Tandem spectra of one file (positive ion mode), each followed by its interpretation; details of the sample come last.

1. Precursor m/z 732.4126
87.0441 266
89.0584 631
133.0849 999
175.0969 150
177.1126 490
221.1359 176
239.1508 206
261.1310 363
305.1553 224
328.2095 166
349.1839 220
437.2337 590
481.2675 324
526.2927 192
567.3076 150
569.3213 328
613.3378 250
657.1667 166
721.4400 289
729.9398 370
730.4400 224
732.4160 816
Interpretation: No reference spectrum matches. No confident formula. By mass alone: 89.0584 C4H9O2+, 87.0441 C4H7O2+. Commonly read as 89.0584 (polyethylene glycol unit), though other structures fit. Observed at 205 s.

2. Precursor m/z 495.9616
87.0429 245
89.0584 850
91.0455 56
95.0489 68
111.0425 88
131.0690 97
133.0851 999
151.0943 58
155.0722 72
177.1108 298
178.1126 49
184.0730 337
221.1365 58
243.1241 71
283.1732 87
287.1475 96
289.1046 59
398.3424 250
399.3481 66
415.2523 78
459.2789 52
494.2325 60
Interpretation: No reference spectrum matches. No confident formula. By mass alone: 95.0489 C6H7O+, 89.0584 C4H9O2+, 87.0429 C4H7O2+. Commonly read as 89.0584 (polyethylene glycol unit), though other structures fit. Observed at 206 s.

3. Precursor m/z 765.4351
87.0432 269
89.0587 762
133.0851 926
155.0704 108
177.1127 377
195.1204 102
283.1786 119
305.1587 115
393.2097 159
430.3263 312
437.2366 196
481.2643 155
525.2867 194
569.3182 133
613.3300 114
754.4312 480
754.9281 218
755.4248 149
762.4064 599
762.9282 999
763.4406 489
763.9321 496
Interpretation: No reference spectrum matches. No confident formula. By mass alone: 89.0587 C4H9O2+, 87.0432 C4H7O2+. Commonly read as 89.0587 (polyethylene glycol unit), though other structures fit. Observed at 206 s.

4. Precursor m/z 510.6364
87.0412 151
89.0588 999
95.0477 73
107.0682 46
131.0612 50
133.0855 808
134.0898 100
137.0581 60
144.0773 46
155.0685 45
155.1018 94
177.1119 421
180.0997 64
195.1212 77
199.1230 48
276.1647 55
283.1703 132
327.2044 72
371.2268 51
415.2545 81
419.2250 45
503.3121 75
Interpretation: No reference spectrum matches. No confident formula. By mass alone: 133.0855 C6H13O3+, 89.0588 C4H9O2+. Commonly read as 133.0855 (polyethylene glycol unit), 89.0588 (polyethylene glycol unit), though other structures fit. Observed at 208 s.

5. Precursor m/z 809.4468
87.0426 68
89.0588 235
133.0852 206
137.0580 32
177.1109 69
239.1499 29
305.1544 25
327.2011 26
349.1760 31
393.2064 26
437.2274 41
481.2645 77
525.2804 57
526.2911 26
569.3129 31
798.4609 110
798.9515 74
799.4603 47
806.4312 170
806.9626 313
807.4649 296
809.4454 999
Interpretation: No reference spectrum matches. No confident formula. By mass alone: 89.0588 C4H9O2+. Commonly read as 89.0588 (polyethylene glycol unit), though other structures fit. Observed at 209 s.

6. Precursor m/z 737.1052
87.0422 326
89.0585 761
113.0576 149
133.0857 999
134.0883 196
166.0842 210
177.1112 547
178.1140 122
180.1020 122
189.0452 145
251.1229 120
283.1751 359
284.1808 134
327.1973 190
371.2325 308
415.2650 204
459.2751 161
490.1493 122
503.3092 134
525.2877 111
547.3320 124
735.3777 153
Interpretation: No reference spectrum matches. No confident formula. By mass alone: 133.0857 C6H13O3+, 89.0585 C4H9O2+. Commonly read as 133.0857 (polyethylene glycol unit), 89.0585 (polyethylene glycol unit), though other structures fit. Observed at 214 s.

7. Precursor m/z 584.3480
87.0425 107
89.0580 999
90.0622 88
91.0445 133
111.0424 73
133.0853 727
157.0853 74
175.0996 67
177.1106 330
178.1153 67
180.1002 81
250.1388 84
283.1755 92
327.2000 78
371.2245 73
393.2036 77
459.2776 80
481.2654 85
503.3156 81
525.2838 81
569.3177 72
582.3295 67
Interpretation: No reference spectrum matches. No confident formula. By mass alone: 157.0853 C8H13O3+, 133.0853 C6H13O3+. Commonly read as 133.0853 (polyethylene glycol unit), though other structures fit. Observed at 214 s.

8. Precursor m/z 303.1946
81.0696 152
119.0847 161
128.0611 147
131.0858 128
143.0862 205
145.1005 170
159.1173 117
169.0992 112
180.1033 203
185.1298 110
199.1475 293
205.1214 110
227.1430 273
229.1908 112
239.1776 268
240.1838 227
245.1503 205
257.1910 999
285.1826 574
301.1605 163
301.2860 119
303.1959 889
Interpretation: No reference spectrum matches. No confident formula. Losses from the precursor: H2O to 285.1826, CH2O2 + H2O to 239.1776. By mass alone: 145.1005 C11H13+, 119.0847 C9H11+, 81.0696 C6H9+. Observed at 217 s.

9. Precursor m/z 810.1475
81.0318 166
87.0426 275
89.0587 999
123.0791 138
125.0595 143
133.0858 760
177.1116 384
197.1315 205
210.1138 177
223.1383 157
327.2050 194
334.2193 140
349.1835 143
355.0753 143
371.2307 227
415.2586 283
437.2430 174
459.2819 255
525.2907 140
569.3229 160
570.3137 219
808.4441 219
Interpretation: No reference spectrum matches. No confident formula. By mass alone: 133.0858 C6H13O3+, 125.0595 C7H9O2+, 89.0587 C4H9O2+. Commonly read as 133.0858 (polyethylene glycol unit), 89.0587 (polyethylene glycol unit), though other structures fit. Observed at 218 s.

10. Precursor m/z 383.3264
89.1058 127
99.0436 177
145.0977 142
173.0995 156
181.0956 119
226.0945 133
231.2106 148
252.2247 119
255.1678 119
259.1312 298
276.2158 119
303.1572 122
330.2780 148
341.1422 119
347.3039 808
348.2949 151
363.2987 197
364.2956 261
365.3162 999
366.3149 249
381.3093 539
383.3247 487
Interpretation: Tentative composition C22H43N2O3+. Observed at 226 s.

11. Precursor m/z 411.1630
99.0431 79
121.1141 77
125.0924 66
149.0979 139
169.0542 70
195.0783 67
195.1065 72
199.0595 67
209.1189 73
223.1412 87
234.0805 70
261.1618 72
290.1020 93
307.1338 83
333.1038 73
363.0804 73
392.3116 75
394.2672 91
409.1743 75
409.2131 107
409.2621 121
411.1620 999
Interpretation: Tentative composition C18H28NaO9+. A better scan would help confirm this. Observed at 226 s.

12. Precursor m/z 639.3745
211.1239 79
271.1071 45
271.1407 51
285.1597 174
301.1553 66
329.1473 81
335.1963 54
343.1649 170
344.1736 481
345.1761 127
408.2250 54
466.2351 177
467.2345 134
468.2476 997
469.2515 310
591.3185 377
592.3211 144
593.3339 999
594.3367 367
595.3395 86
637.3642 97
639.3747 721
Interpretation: C35H51N4O7+; most likely C35H50N4O7 as [M+H]+. No structure assigned. Observed at 227 s.

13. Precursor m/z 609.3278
102.0638 28
124.0783 57
136.0754 27
138.0936 35
164.0705 37
180.1019 999 C10H14NO2+
181.1069 154
215.0264 25
261.1082 23
287.1406 34
303.1694 327 C17H23N2O3+
304.1741 75
305.1840 275 C17H25N2O3+
306.1856 35
317.1526 36
375.0537 35
404.2371 25
472.2405 34
484.2413 125 C26H34N3O6+ (loss of C7H11NO)
606.2981 36
607.3177 45
609.3250 121
Interpretation: C33H45N4O7+; most likely C33H44N4O7 as [M+H]+. No structure assigned. Estimated probability 0.82. Observed at 233 s.
Structure candidates for C33H44N4O7 [M+H]+, most likely first: CCC1=C(C)C(Cc2[nH]c(Cc3[nH]c(CC4NC(=O)C(C)=C4CCO)c(C)c3CCC(=O)O)c(CCC(=O)O)c2C)NC1=O (0.30) | CC=C1C(=O)NC(Cc2[nH]c(Cc3[nH]c(=CC4NC(=O)C(C)C4CC)c(=CO)c3CCC(=O)O)c(CCC(=O)O)c2C)C1C (0.04) | CCC1C(=O)NC(Cc2[nH]c(Cc3[nH]c(C=C4NC(=O)C(C)C4CC)c(C)c3CCC(=O)O)c(CCC(=O)O)c2C)C1=CO (0.04) | none of these (0.62)

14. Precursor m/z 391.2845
81.0663 70
99.0431 61 C5H7O2+
119.0832 83
133.1001 69 C10H13+
147.1150 189
159.1157 101 C12H15+
161.1336 125
175.1479 90 C13H19+
184.1305 51
207.1384 118
213.1642 93
227.1810 83
235.1704 53
237.1695 57
245.1507 62
247.1686 76 C16H23O2+ (loss of C8H16O2)
337.2525 84 C24H33O+ (loss of 3 H2O)
355.2621 762 C24H35O2+ (loss of 2 H2O)
356.2674 208
373.2728 999 C24H37O3+ (loss of H2O)
374.2775 142
391.2855 79 precursor
Interpretation: Tentatively cholic acid, CC(CCC(=O)O)C1CCC2C3C(O)CC4CC(O)CCC4(C)C3CC(O)C12C or a related isomer (C24H40O5, [M+H-H2O]+). Likely class: Steroids and steroid derivatives. Estimated probability 0.57. Observed at 240 s.
Structure candidates, most likely first: 3beta-Hydroxy-11-oxo-5beta-cholan-24-oic Acid, CC(CCC(=O)O)C1CCC2C3CCC4CC(O)CCC4(C)C3C(=O)CC12C as [M+H]+ (0.06) | cholic acid, CC(CCC(=O)O)C1CCC2C3C(O)CC4CC(O)CCC4(C)C3CC(O)C12C as [M+H-H2O]+ (0.04) | 3a,7k-chenodeoxy-cholic-acid, CC(CCC(=O)O)C1CCC2C3C(=O)CC4CC(O)CCC4(C)C3CCC12C as [M+H]+ (0.04) | none of these (0.86)

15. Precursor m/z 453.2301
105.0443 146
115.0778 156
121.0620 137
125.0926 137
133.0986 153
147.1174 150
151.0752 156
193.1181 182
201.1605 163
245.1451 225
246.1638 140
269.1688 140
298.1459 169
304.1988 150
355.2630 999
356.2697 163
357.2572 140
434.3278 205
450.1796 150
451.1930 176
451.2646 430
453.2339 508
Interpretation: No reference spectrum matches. No confident formula. By mass alone: 151.0752 C9H11O2+, 105.0443 C6H5N2+. Observed at 241 s.

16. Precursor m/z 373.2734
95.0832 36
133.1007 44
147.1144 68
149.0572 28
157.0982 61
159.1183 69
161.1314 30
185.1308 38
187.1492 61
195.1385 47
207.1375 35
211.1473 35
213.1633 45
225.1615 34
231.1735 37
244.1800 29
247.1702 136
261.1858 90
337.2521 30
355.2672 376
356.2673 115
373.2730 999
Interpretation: Ion formula C24H37O3+; adduct and structure open. Observed at 241 s.

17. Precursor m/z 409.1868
83.0478 94 C5H7O+
86.0955 96
127.0011 76 C5H3O4+
151.0751 84 C9H11O2+
169.0819 81
193.0491 142 C10H9O4+
207.0647 587 C11H11O4+
208.0704 93
221.0426 999 C11H9O5+ (loss of C10H20O3)
222.0453 161
235.0598 392 C12H11O5+ (loss of C9H18O3)
249.0401 715
267.0492 545 C12H11O7+ (loss of C9H18O)
277.1085 252
278.1084 121
291.1232 363
292.1261 121
305.1021 995
306.1095 140 C16H18O6+•
323.1124 580 C16H19O7+ (loss of C5H10O)
324.1183 117
341.1297 77
Interpretation: C21H29O8+; most likely C21H28O8 as [M+H]+. No structure assigned. Estimated probability 0.89. Observed at 244 s.

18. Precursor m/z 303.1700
86.0948 39
112.0761 69
123.0431 54 C7H7O2+ (loss of C10H16N2O)
136.0756 41 C8H10NO+ (loss of C9H13NO2)
138.0909 75 C8H12NO+ (loss of C9H11NO2)
166.0857 53 C9H12NO2+ (loss of C8H11NO)
179.1290 37
180.1004 45 C10H14NO2+ (loss of C7H9NO)
199.0830 41
201.1368 37 C13H17N2+ (loss of C4H6O3)
214.1086 62 C13H14N2O+•
215.1158 129 C13H15N2O+ (loss of C4H8O2)
226.1240 62
227.1188 84
228.1263 68
229.1404 49
230.1443 76
243.1486 568 C15H19N2O+ (loss of C2H4O2)
244.1397 58
258.1650 39
301.1626 43
303.1704 999 precursor
Interpretation: C17H23N2O3+; most likely C17H22N2O3 as [M+H]+. No structure assigned. Estimated probability 0.82. Observed at 249 s.

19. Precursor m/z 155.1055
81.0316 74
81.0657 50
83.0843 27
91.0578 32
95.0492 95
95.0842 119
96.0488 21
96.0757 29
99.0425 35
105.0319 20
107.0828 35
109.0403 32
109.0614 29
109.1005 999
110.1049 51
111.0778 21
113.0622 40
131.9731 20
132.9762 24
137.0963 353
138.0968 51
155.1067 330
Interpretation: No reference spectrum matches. No confident formula. Losses from the precursor: CH2O2 to 109.1005, C2H4O2 to 95.0842. By mass alone: 109.1005 C8H13+, 95.0842 C7H11+, 95.0492 C6H7O+. Observed at 251 s.

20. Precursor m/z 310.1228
99.0424 24
99.0715 29
100.0210 349 C4H6NS+
101.0196 24
105.0325 32
116.0151 389 C4H6NOS+ (loss of C8H19O3P)
117.0152 26
118.0319 376 C4H8NOS+ (loss of C8H17O3P)
166.0938 26
166.9554 999 C3H4O4PS+ (loss of C9H21N)
167.9585 50
184.9664 195
189.1135 32
192.1082 25
198.0007 86
223.0176 129 C7H12O4PS+ (loss of C5H13N)
254.0579 185
255.0673 28
279.0790 97 C11H20O4PS+ (loss of CH5N)
291.1957 43
295.2257 37
310.1233 254 precursor
Interpretation: C12H25NO4PS+; most likely C12H24NO4PS as [M+H]+. No structure assigned. Estimated probability 0.81. Observed at 262 s.

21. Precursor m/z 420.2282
111.0824 26
116.0688 38
130.0623 150
133.0864 34
162.9214 25
166.0828 155
180.0789 34
181.1098 26
219.7915 32
223.1188 35
235.1204 49
249.1399 52
280.1230 60
285.0633 25
291.1711 247 C19H21N3+•
295.1433 999 C18H19N2O2+ (loss of C7H11NO)
296.1500 112 C18H20N2O2+•
303.1689 69 C17H23N2O3+ (loss of C8H7N)
401.3050 35
418.2478 28
418.3540 49
420.2319 28
Interpretation: Tentative composition C25H30N3O3+. Estimated probability 0.61. Observed at 263 s.

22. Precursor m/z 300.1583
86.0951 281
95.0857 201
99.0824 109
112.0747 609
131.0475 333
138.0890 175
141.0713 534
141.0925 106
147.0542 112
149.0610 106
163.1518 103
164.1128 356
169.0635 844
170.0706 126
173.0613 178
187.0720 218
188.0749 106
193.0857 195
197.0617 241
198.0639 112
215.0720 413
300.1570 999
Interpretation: Tentative composition C18H22NO3+. Observed at 263 s.

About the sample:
Source: Homo sapiens
Mass spectrometer: maXis
Sample metadata: material: feces
Dataset: Danone fermentation study
